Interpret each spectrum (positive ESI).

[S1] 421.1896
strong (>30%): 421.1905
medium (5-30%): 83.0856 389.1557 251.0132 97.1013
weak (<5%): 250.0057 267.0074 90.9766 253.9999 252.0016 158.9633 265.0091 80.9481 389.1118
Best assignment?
Low-mass fragments fit 97.1013 C7H13+, 83.0856 C6H11+. Observed at 7.7 min.

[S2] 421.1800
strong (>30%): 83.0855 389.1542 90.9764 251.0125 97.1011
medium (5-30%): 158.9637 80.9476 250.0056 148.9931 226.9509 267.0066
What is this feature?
Neutral losses: CH4O to 389.1542. Low-mass fragments fit 97.1011 C7H13+, 83.0855 C6H11+. Observed at 7.7 min.

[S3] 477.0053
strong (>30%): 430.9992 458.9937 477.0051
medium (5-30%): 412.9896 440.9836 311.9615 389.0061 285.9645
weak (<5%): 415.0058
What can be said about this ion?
Neutral losses: H2O to 458.9937, 2 H2O to 440.9836, CH2O2 to 430.9992, CH2O2 + H2O to 412.9896. Observed at 7.8 min.

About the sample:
Source: Pseudomonas
Acquired on: Q Exactive
Fraction: 16
Project: Fractions Pseudomonas
Keywords: Bioactivity guided fractionation
